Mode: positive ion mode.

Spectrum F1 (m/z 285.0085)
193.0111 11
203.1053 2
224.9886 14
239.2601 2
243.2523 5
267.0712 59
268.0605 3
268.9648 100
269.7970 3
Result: Likely inorganic or metal-containing ion. This scan alone may not settle the call. (p = 0.78). Retention time: 1932 s.

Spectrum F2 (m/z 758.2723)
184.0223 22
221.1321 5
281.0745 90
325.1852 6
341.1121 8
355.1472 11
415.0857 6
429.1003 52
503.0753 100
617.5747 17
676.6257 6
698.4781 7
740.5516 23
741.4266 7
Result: Likely siloxane background ion. This scan alone may not settle the call. (p = 0.93). Retention time: 1922 s.

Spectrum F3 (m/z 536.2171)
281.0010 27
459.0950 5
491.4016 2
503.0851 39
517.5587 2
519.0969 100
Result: Likely siloxane background ion. This scan alone may not settle the call. (p = 0.93). Retention time: 1936 s.

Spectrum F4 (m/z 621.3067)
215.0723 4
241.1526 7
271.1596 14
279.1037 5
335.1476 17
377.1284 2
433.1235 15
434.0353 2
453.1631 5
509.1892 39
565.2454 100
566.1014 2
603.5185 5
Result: Precursor loses C4H8 to 565.2454. C33H51O7P2+; most likely C33H50O7P2 as [M+H]+. No structure assigned. Class: Benzene and substituted derivatives. This scan alone may not settle the call. (p = 0.89). Retention time: 1902 s.
Ranked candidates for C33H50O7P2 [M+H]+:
CC(C)(C)c1ccc(OP2OCC3(CO2)COP(=O)(Oc2ccc(C(C)(C)C)cc2C(C)(C)C)OC3)c(C(C)(C)C)c1, p=29%
CC(C)(C)c1ccc(OP2(=O)OCC3(CO2)COP(=O)(c2ccc(C(C)(C)C)cc2C(C)(C)C)OC3)c(C(C)(C)C)c1 (in silico), p=3%
none of these, p=68%

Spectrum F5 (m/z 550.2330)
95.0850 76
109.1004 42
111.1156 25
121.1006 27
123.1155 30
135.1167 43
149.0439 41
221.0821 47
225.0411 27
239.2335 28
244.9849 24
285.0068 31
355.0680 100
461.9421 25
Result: Fragments with one fitting formula: 135.1167 C10H15+, 109.1004 C8H13+, 95.0850 C7H11+. No confident formula. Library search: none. Retention time: 1958 s.

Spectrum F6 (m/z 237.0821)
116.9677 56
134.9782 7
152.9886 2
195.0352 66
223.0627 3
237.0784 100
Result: Likely calcium adduct ion: CaC8H21O3S+. (p = 0.93). Retention time: 1940 s.

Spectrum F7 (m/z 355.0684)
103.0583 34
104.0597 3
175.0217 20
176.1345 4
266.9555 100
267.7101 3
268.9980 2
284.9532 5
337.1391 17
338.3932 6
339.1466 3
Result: Likely siloxane background ion. This scan alone may not settle the call. (p = 0.93). Retention time: 1929 s.

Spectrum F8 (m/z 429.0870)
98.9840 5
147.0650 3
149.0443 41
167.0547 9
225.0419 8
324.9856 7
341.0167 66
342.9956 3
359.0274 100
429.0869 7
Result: Likely siloxane background ion. (p = 0.95). Retention time: 1918 s.

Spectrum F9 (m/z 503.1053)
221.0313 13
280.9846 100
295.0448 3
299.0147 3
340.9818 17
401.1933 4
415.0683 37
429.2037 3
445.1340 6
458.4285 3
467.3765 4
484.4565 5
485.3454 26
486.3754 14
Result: Likely siloxane background ion. This scan alone may not settle the call. (p = 0.93). Retention time: 1957 s.

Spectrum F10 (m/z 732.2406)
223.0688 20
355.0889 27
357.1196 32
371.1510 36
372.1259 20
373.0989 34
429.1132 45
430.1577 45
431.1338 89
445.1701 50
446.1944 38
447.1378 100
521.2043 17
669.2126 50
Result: Candidate ion formulas, none certain: C42H38NO11+ (score 0.12, explains 91%). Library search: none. Retention time: 1916 s.

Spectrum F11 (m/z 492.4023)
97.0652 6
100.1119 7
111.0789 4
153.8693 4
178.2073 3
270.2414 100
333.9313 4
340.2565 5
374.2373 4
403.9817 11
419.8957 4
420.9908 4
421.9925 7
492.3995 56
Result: Fragments with one fitting formula: 100.1119 C6H14N+, 97.0652 C6H9O+. Candidate ion formulas, none certain: C30H54NO4+ (score 0.42, explains 35%). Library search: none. Retention time: 1969 s.

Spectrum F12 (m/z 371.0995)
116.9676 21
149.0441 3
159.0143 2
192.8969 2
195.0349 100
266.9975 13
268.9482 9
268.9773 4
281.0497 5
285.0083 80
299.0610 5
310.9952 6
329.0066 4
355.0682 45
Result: Likely siloxane background ion. (p = 0.95). Retention time: 1929 s.

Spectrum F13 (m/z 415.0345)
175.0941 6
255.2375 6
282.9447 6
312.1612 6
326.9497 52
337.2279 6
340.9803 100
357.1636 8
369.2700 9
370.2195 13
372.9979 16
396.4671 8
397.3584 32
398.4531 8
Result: Likely inorganic or metal-containing ion. This scan alone may not settle the call. (p = 0.78). Retention time: 1963 s.

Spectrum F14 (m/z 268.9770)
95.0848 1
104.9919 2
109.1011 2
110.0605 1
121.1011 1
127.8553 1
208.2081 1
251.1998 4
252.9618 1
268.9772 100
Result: No confident formula. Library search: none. Retention time: 1924 s.

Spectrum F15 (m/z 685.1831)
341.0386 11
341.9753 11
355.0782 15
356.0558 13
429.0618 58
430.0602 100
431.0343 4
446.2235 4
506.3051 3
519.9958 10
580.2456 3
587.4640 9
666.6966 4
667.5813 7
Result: Likely siloxane background ion. This scan alone may not settle the call. (p = 0.93). Retention time: 1937 s.

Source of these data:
Organism: Mus musculus
MS platform: LTQ Orbitrap Velos Pro
Study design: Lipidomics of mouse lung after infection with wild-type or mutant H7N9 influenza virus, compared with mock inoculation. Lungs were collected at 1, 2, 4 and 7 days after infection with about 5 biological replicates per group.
Run details: material: lung; method: lipidomics LC-MS/MS positive mode, LTQ Orbitrap Velos Pro; time: 2 days
Study: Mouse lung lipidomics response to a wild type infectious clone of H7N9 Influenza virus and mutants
Tags: omics, lipidomics, H7N9
